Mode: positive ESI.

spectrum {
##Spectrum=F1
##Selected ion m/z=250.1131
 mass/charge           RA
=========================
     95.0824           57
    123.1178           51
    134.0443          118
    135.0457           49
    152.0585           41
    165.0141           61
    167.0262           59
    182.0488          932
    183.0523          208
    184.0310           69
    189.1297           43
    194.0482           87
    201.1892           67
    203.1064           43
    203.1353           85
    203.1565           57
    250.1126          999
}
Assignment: [M+H]+ of C11H15N5S; best candidate, uncertain: N-(3-methylbut-2-enyl)-2-methylsulfanyl-7H-purin-6-amine, CSc1nc(NCC=C(C)C)c2[nH]cnc2n1. A better scan would help confirm this. (p = 0.53). Observed at 4.7 min.
Chance of each structure for C11H15N5S [M+H]+: N-(3-methylbut-2-enyl)-2-methylsulfanyl-7H-purin-6-amine, CSc1nc(NCC=C(C)C)c2[nH]cnc2n1 0.53; other 0.47
Peak formulas, by exact mass: 182.0488 C6H8N5S+ (loss of C5H8); 194.0482 C7H8N5S+ (loss of C4H8); 250.1126 C11H16N5S+ precursor

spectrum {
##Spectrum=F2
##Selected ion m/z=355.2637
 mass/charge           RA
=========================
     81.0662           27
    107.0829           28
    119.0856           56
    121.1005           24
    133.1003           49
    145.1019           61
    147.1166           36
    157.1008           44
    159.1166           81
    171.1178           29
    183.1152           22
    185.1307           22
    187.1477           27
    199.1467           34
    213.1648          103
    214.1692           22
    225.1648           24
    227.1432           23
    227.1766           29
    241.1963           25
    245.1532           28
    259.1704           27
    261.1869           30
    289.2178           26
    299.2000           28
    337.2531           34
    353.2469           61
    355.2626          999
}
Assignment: The ion is C24H35O2+. Possibly formed in the source. Observed at 4.5 min.

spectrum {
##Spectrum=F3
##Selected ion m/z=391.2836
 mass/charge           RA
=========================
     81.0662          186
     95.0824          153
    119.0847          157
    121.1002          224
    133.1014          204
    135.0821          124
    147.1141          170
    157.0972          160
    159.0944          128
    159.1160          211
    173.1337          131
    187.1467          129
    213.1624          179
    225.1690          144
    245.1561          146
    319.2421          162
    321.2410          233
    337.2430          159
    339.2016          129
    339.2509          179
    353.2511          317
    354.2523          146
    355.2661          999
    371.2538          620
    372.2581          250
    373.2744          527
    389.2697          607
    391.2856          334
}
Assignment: Best ion formula, uncertain: C24H39O4+. Observed at 4.9 min.

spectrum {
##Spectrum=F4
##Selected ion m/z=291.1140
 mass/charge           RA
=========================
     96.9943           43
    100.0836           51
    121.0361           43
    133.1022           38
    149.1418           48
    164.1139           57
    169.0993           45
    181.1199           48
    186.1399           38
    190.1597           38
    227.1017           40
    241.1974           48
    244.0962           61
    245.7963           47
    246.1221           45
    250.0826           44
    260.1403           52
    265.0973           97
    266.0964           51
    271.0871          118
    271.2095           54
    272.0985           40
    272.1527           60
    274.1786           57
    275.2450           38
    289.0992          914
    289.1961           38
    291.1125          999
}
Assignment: Best ion formula, uncertain: C18H15N2O2+. A better scan would help confirm this. Observed at 4.8 min.

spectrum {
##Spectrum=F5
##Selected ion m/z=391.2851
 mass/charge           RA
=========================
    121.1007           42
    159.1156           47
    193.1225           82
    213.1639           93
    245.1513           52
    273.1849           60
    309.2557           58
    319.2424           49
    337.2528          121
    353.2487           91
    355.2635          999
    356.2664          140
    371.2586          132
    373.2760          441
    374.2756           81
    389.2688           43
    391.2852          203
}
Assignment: Tentatively cholic acid, CC(CCC(=O)O)C1CCC2C3C(O)CC4CC(O)CCC4(C)C3CC(O)C12C or a related isomer (C24H40O5, [M+H-H2O]+). Class: Steroids and steroid derivatives. (p = 0.58). Observed at 4.6 min.
Chance of each structure: 3beta-Hydroxy-11-oxo-5beta-cholan-24-oic Acid, CC(CCC(=O)O)C1CCC2C3CCC4CC(O)CCC4(C)C3C(=O)CC12C as [M+H]+ 0.06; cholic acid, CC(CCC(=O)O)C1CCC2C3C(O)CC4CC(O)CCC4(C)C3CC(O)C12C as [M+H-H2O]+ 0.04; 3a,7k-chenodeoxy-cholic-acid, CC(CCC(=O)O)C1CCC2C3C(=O)CC4CC(O)CCC4(C)C3CCC12C as [M+H]+ 0.04; other 0.86
Peak formulas, by exact mass: 121.1007 C9H13+; 159.1156 C12H15+; 193.1225 C12H17O2+ (loss of C12H22O2); 213.1639 C16H21+ (loss of C8H18O4); 273.1849 C18H25O2+ (loss of C6H14O2); 319.2424 C24H31+ (loss of H8O4); 337.2528 C24H33O+ (loss of 3 H2O); 355.2635 C24H35O2+ (loss of 2 H2O); 391.2852 C24H39O4+ precursor

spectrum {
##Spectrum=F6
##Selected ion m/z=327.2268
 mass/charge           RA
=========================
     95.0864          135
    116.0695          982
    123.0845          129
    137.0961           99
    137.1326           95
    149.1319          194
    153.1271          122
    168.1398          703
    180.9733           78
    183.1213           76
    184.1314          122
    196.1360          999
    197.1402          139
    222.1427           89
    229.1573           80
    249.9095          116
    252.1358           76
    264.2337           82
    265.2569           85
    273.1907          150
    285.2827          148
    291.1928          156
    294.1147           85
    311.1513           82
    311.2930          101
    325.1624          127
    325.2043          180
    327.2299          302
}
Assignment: Best ion formula, uncertain: C17H31N2O4+. A better scan would help confirm this. Observed at 4.8 min.

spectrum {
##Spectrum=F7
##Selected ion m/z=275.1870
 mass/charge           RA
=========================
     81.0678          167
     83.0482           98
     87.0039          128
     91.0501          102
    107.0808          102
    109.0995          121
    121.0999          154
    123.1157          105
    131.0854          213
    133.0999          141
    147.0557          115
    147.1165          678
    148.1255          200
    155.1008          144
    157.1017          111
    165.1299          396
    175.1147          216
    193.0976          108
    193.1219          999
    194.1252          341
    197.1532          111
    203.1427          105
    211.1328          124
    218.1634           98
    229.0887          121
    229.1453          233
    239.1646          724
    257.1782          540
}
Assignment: The ion is C14H27O5+. A better scan would help confirm this. Observed at 4.8 min.

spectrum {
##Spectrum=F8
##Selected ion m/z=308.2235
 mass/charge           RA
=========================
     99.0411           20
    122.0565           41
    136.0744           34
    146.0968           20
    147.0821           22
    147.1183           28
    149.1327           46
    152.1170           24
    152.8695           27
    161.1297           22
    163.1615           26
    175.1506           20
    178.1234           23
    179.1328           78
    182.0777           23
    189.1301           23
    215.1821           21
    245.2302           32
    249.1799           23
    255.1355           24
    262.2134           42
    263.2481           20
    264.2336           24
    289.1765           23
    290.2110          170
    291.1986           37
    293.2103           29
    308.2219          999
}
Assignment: Best ion formula, uncertain: C18H30NO3+. A better scan would help confirm this. Observed at 4.6 min.

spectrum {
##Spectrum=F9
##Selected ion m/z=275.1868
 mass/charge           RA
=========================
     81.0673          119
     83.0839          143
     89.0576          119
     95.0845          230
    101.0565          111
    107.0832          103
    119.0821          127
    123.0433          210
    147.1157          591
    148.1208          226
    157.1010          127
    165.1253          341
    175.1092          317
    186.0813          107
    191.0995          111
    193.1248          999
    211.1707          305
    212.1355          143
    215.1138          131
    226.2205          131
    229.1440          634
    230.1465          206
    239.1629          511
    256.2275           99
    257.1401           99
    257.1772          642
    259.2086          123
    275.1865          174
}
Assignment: The ion is C14H27O5+. A better scan would help confirm this. Some main peaks are unassigned, so the spectrum may be mixed. Observed at 4.8 min.

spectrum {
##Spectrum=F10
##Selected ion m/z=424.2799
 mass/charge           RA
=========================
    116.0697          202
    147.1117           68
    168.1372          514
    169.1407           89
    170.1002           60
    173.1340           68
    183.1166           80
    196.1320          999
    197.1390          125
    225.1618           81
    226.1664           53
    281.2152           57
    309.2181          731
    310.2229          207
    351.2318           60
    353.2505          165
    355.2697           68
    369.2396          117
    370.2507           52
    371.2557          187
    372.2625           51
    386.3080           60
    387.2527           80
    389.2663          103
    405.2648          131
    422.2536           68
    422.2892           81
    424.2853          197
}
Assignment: C22H38N3O5+; most likely C22H37N3O5 as [M+H]+. No structure assigned. (p = 0.90). Observed at 4.9 min.
Peak formulas, by exact mass: 116.0697 C5H10NO2+; 147.1117 C6H15N2O2+; 168.1372 C10H18NO+; 183.1166 C14H15+; 196.1320 C11H18NO2+; 309.2181 C20H27N3+•; 369.2396 C22H31N3O2+•; 371.2557 C22H33N3O2+•; 389.2663 C22H35N3O3+•

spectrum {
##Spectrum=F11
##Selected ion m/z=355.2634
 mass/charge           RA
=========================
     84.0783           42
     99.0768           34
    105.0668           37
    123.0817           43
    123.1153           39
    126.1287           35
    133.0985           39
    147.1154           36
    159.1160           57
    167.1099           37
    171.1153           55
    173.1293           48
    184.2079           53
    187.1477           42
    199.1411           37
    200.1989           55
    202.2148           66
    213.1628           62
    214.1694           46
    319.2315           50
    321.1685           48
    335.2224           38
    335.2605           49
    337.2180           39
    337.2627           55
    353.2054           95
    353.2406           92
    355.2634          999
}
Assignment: Best ion formula, uncertain: C24H35O2+. Observed at 4.9 min.

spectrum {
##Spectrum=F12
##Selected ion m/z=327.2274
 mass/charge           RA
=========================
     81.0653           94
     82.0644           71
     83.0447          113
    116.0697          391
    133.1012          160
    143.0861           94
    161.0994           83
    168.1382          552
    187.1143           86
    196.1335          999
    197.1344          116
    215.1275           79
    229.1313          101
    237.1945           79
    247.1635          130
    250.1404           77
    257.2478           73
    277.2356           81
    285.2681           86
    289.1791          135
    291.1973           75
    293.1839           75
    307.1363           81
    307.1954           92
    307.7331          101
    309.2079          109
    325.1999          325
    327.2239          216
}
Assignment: Best ion formula, uncertain: C17H31N2O4+. A better scan would help confirm this. (p = 0.72). Observed at 4.9 min.
Peak formulas, by exact mass: 82.0644 C5H8N+; 116.0697 C5H10NO2+; 133.1012 C10H13+ (loss of C7H18N2O4); 143.0861 C11H11+ (loss of C6H20N2O4); 168.1382 C10H18NO+ (loss of C7H13NO3); 196.1335 C11H18NO2+ (loss of C6H13NO2); 215.1275 C11H19O4+ (loss of C6H12N2); 327.2239 C17H31N2O4+ precursor

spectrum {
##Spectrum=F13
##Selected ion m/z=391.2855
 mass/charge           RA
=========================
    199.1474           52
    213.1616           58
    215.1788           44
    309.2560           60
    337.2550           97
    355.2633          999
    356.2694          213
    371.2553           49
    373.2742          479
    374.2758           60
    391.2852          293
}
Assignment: [M+H]+ of C24H38O4; probably 12-Ketolithocholic acid, CC(CCC(=O)O)C1CCC2C3CCC4CC(O)CCC4(C)C3CC(=O)C12C or a near isomer. (p = 0.82). Observed at 4.6 min.
Chance of each structure for C24H38O4 [M+H]+: 12-Ketolithocholic acid, CC(CCC(=O)O)C1CCC2C3CCC4CC(O)CCC4(C)C3CC(=O)C12C 0.29; CC(CCC(=O)O)C1CCC2C3CCC4CCCCC4(C)C3C(=O)C(O)C12C 0.07; 3beta-Hydroxy-11-oxo-5beta-cholan-24-oic Acid, CC(CCC(=O)O)C1CCC2C3CCC4CC(O)CCC4(C)C3C(=O)CC12C 0.04; 3a,7k-chenodeoxy-cholic-acid, CC(CCC(=O)O)C1CCC2C3C(=O)CC4CC(O)CCC4(C)C3CCC12C 0.04; 7beta-Hydroxy-12-oxo-5beta-cholan-24-oic Acid, CC(CCC(=O)O)C1CCC2C3C(O)CC4CCCCC4(C)C3CC(=O)C12C 0.04; other 0.52
Peak formulas, by exact mass: 199.1474 C15H19+ (loss of C9H20O4); 215.1788 C16H23+ (loss of C8H16O4); 309.2560 C23H33+ (loss of CH6O4); 355.2633 C24H35O2+ (loss of 2 H2O); 373.2742 C24H37O3+ (loss of H2O); 391.2852 C24H39O4+ precursor

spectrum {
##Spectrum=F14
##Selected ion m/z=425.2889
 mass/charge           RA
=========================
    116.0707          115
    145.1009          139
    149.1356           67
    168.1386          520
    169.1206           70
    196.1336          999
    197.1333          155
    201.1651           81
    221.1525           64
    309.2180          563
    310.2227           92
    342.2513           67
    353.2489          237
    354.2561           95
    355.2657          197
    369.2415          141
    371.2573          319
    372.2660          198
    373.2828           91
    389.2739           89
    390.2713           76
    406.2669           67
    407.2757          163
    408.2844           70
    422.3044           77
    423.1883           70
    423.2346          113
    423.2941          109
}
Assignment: The ion is C24H41O6+. A better scan would help confirm this. Some main peaks are unassigned, so the spectrum may be mixed. Observed at 4.8 min.

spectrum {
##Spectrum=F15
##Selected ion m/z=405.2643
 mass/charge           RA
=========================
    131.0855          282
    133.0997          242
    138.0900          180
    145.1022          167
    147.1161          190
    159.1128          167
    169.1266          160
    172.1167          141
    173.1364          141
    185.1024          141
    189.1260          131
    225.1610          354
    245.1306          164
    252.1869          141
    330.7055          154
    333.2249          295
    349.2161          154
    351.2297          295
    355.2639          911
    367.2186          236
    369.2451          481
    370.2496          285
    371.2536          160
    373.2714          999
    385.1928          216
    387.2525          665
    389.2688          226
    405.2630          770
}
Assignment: The ion is C24H37O5+. Observed at 4.7 min.

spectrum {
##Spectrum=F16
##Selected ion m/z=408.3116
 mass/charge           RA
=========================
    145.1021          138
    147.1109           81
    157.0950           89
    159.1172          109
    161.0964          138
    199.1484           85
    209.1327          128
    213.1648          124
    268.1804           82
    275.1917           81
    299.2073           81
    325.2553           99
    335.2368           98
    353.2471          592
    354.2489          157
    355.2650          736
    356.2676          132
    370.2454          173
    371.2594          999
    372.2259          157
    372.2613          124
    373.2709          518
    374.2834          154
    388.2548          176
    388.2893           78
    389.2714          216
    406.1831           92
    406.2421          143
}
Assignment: Best ion formula, uncertain: C24H42NO4+. Observed at 4.8 min.

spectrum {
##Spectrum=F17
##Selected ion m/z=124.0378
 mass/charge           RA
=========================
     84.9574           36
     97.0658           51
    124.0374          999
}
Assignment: Reads as inorganic or metal-containing ion. A better scan would help confirm this. (p = 0.78). Observed at 4.9 min.

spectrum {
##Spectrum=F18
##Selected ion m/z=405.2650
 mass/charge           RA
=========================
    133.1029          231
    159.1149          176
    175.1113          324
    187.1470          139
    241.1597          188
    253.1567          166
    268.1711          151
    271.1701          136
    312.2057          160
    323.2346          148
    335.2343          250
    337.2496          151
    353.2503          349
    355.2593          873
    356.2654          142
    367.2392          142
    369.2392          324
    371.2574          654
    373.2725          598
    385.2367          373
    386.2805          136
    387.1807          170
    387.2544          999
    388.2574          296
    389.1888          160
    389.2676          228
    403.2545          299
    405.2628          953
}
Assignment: Best ion formula, uncertain: C24H37O5+. Observed at 4.8 min.

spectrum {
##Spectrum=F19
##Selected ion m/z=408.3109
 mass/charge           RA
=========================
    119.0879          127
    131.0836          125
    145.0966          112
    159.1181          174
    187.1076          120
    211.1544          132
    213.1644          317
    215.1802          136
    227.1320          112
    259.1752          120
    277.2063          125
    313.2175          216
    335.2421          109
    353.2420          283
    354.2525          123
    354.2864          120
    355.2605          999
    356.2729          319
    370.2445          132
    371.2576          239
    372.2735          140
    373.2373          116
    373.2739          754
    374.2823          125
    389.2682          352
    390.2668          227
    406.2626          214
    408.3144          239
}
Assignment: The ion is C24H42NO4+. Observed at 4.6 min.

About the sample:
Species: Mus musculus
Mass spectrometer: maXis
Preparation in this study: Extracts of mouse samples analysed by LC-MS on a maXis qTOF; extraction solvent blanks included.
This injection: genotype: Iga knockout; model: MUP-uPA
Project: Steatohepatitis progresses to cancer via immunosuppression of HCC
Tags: HCC, NAFLD, NASH
